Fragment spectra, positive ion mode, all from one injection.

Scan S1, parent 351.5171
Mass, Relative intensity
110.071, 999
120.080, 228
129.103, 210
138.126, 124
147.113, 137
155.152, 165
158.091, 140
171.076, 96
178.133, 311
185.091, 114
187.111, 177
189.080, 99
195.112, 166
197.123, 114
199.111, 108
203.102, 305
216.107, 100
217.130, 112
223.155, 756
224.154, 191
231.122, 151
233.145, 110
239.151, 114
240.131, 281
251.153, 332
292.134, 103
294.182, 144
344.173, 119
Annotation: Low-mass fragments fit 120.080 C8H10N+, 110.071 C5H8N3+. No confident formula. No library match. tR 191 s.

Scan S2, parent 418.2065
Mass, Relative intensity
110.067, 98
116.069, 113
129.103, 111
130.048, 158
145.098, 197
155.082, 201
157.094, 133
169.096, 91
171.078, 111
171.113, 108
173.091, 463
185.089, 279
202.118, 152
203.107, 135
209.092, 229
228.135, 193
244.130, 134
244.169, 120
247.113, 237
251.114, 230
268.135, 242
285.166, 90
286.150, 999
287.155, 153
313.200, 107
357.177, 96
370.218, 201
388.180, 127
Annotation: Low-mass fragments fit 173.091 C7H13N2O3+, 129.103 C6H13N2O+. No confident formula. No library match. tR 191 s.

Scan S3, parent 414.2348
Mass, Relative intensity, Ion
120.081, 65, C8H10N+
127.086, 393, C6H11N2O+
128.094, 56, 
129.099, 95, 
130.050, 192, C5H8NO3+
140.083, 74, 
143.085, 91, C11H11+
143.118, 185, C7H15N2O+
147.077, 631, C5H11N2O3+
148.076, 47, C9H10NO+
155.081, 999, C7H11N2O2+
156.084, 126, 
166.087, 117, C9H12NO2+
171.077, 62, C7H11N2O3+
171.115, 118, 
181.063, 46, 
181.097, 56, C9H13N2O2+
207.110, 49, 
209.089, 64, 
231.120, 62, 
240.163, 70, 
244.130, 155, 
247.106, 48, 
251.111, 81, 
260.160, 155, C11H22N3O4+
268.166, 203, C13H22N3O3+
286.151, 141, C11H20N5O4+
414.231, 219, C18H32N5O6+ precursor
Annotation: Tentatively CC(C)CC(NC(=O)CNC(=O)C1CCCN1)C(=O)NC(CCC(N)=O)C(=O)O or a related isomer (C18H31N5O6, [M+H]+). Class: Polypeptides. Estimated probability 0.50. tR 192 s.
Structure candidates for C18H31N5O6 [M+H]+, most likely first: 19% CC(C)CC(NC(=O)CNC(=O)C1CCCN1)C(=O)NC(CCC(N)=O)C(=O)O; 5% CCC(C)C(NC(=O)CNC(=O)C1CCCN1)C(=O)NC(CCC(N)=O)C(=O)O (in silico); 76% other

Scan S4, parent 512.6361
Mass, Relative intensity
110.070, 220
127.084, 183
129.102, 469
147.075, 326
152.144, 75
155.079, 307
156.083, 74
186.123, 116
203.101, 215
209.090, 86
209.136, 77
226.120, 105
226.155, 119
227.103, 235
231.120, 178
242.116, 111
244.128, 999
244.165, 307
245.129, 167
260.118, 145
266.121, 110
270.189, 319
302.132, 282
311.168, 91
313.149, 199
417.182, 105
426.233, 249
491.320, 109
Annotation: Low-mass fragments fit 147.075 C5H11N2O3+, 110.070 C5H8N3+. No confident formula. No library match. tR 193 s.

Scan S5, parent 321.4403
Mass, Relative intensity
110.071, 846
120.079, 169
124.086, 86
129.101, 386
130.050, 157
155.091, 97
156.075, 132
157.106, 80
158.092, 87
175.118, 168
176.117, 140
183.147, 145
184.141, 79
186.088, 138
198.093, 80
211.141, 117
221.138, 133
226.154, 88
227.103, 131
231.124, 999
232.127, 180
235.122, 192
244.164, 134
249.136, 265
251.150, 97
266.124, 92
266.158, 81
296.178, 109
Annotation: Low-mass fragments fit 110.071 C5H8N3+. No confident formula. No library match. tR 195 s.

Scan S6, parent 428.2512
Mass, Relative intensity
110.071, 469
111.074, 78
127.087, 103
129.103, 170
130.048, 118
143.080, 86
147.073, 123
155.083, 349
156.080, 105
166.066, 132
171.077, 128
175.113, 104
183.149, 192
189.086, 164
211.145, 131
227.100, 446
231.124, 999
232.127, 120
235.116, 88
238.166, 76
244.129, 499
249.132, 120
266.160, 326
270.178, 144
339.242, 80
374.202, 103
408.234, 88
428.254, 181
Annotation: Low-mass fragments fit 166.066 C12H8N+, 156.080 C11H10N+, 127.087 C6H11N2O+, 110.071 C5H8N3+. No confident formula. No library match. tR 196 s.

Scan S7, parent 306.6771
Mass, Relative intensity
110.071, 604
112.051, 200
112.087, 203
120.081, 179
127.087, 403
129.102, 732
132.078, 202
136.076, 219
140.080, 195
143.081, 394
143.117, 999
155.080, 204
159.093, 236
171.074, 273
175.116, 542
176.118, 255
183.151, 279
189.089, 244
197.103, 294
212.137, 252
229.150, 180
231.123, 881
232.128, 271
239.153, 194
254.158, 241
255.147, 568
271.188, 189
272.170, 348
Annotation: No confident formula. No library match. tR 198 s.

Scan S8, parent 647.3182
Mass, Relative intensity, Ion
227.113, 70, 
229.155, 100, C11H21N2O3+
244.140, 149, C9H18N5O3+
255.109, 91, 
272.134, 126, 
329.195, 34, 
338.146, 33, 
355.172, 42, 
453.206, 38, 
470.236, 90, 
556.293, 52, C24H42N7O6S+ (C2H5NO3 lost)
566.294, 167, 
567.296, 41, 
583.319, 999, 
584.323, 309, 
585.324, 65, 
632.299, 33, 
647.319, 739, C26H47N8O9S+ precursor
Annotation: Ion formula probably C26H47N8O9S+. Estimated probability 0.87. tR 203 s.

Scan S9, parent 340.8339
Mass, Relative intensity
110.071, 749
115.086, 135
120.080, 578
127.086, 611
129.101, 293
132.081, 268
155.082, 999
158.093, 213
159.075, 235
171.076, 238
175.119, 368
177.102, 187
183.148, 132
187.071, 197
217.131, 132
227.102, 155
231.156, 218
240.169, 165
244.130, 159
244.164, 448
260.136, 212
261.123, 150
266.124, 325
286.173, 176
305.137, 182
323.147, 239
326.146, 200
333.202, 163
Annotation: Low-mass fragments fit 132.081 C9H10N+, 120.080 C8H10N+, 115.086 C5H11N2O+, 110.071 C5H8N3+. No confident formula. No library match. tR 203 s.

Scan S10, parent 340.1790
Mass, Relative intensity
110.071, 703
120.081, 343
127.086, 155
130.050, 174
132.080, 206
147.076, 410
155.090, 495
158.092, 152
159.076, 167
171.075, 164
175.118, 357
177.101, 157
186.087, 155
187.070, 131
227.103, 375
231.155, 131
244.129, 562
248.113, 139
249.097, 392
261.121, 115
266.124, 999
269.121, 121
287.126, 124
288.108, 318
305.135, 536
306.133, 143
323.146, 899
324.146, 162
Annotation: Low-mass fragments fit 158.092 C6H12N3O2+, 132.080 C9H10N+, 130.050 C5H8NO3+, 120.081 C8H10N+, 110.071 C5H8N3+. No confident formula. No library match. tR 205 s.

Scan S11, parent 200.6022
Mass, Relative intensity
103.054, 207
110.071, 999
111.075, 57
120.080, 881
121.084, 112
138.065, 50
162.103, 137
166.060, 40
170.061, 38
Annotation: No confident formula. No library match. tR 206 s.

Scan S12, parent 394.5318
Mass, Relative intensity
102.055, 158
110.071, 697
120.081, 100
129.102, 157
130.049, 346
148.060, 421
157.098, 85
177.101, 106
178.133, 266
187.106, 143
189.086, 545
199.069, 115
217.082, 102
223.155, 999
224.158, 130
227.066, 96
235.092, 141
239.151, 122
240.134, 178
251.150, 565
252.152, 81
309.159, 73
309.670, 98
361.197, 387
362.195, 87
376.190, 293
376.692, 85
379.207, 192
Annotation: Low-mass fragments fit 130.049 C5H8NO3+, 120.081 C8H10N+, 102.055 C4H8NO2+. No confident formula. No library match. tR 209 s.

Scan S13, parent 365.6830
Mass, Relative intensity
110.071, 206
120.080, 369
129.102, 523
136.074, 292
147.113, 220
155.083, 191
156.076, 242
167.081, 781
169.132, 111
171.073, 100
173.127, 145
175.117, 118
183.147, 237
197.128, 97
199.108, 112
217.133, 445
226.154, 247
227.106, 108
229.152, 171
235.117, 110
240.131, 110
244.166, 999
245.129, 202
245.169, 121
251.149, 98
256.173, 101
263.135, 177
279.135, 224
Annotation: Low-mass fragments fit 156.076 C6H10N3O2+, 129.102 C6H13N2O+, 120.080 C8H10N+, 110.071 C5H8N3+. No confident formula. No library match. tR 247 s.

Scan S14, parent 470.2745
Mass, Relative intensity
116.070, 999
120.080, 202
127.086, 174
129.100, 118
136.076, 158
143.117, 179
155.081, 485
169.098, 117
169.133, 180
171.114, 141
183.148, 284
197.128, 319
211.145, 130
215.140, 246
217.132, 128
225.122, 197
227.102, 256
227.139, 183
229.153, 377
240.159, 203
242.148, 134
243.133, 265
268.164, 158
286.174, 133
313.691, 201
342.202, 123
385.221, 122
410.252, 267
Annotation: Precursor loses C2H4O2 to 410.252. Low-mass fragments fit 155.081 C7H11N2O2+, 136.076 C8H10NO+, 120.080 C8H10N+, 116.070 C5H10NO2+. No confident formula. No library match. tR 271 s.

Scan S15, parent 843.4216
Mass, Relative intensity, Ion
169.133, 8, C9H17N2O+
215.138, 18, C10H19N2O3+
216.141, 6, 
229.152, 8, 
230.113, 6, 
244.127, 6, 
245.112, 22, 
272.161, 7, 
385.244, 6, 
409.206, 7, 
437.200, 13, 
438.207, 11, 
504.279, 7, 
551.294, 6, 
603.346, 63, 
604.350, 17, 
744.354, 52, 
745.356, 26, 
843.422, 999, C38H60N8NaO12+ precursor
Annotation: C38H60N8NaO12+; most likely C38H60N8O12 as [M+Na]+. No structure assigned. This ion alone may not settle the call. Estimated probability 0.84. tR 331 s.

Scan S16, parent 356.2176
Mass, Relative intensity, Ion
98.097, 40, C6H12N+
129.065, 332, C5H9N2O2+
132.102, 134, C6H14NO2+
154.158, 598, C10H20N+
155.161, 31, 
169.133, 45, C9H17N2O+
197.128, 999, C10H17N2O2+
197.164, 212, C11H21N2O+
198.129, 136, 
199.086, 62, 
211.180, 168, C12H23N2O+
212.183, 45, 
239.176, 52, C13H23N2O2+
243.169, 458, C12H23N2O3+
244.171, 42, 
Annotation: Ion formula probably C17H30N3O5+. Estimated probability 0.66. tR 334 s.

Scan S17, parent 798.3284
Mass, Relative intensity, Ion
197.127, 52, 
203.102, 63, 
213.087, 44, 
225.123, 60, C11H17N2O3+
230.113, 553, 
231.115, 78, 
232.116, 19, 
329.180, 38, 
340.150, 39, 
354.164, 191, 
355.166, 72, 
383.192, 18, 
388.147, 19, 
411.186, 45, 
439.254, 140, 
440.256, 54, 
459.183, 167, 
460.188, 33, 
467.249, 222, 
468.253, 87, 
469.251, 18, 
566.317, 64, 
567.320, 31, 
711.293, 65, 
712.295, 18, 
780.319, 44, C35H47N7NaO12+ (H2O lost)
784.284, 34, 
798.328, 999, C35H49N7NaO13+ precursor
Annotation: C35H49N7NaO13+; most likely C35H49N7O13 as [M+Na]+. No structure assigned. This ion alone may not settle the call. Estimated probability 0.82. tR 347 s.

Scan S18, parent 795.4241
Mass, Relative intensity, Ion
197.127, 67, C10H17N2O2+
203.102, 81, C8H15N2O4+
213.086, 73, C9H13N2O4+
225.123, 84, C11H17N2O3+
230.113, 999, C9H16N3O4+
231.116, 97, 
243.133, 35, 
326.170, 37, 
329.182, 69, 
340.148, 32, 
354.165, 370, 
355.167, 60, 
411.187, 73, 
439.254, 282, 
440.257, 73, 
459.184, 53, 
467.249, 466, 
468.252, 92, 
566.316, 138, 
567.319, 41, 
Annotation: C36H59N8O12+; most likely C36H58N8O12 as [M+H]+. No structure assigned. Estimated probability 0.79. tR 348 s.
Structure candidates for C36H58N8O12 [M+H]+, most likely first: 8% CCC(C)C(NC(=O)C(CCC(=O)O)NC(=O)C(CC(C)C)NC(=O)C1CCC(=O)N1)C(=O)NC(C(=O)N1CCCC1C(=O)NC(CC(N)=O)C(=O)O)C(C)C (in silico); 3% CCC(C)C(NC(=O)C1CCC(=O)N1)C(=O)NC(CCC(=O)O)C(=O)NC(C(=O)NC(C(=O)N1CCCC1C(=O)NC(CC(N)=O)C(=O)O)C(C)C)C(C)CC (in silico); 89% other

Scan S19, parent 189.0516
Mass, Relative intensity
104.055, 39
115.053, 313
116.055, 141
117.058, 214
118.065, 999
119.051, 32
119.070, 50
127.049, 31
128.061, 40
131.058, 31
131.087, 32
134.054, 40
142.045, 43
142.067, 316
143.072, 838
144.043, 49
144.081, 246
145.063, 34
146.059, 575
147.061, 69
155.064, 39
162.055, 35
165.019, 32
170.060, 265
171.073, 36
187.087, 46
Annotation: No confident formula. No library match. tR 353 s.

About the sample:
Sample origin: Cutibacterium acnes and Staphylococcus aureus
Instrument: maXis
Study design: Cutibacterium acnes and Staphylococcus aureus were grown alone and together in BHI liquid medium under anaerobic conditions for 3-5 days. Culture supernatants were extracted with XAD16 resin to compare the metabolites of monocultures and cocultures. Medium blanks, solvent blanks and a standard mix were also run.
Treatment: coculture
Material: culture supernatant XAD16 extract
Method: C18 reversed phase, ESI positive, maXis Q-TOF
Medium: BHI liquid medium
Setting: anaerobic culture
Strain: KPA171202 and JE2
Data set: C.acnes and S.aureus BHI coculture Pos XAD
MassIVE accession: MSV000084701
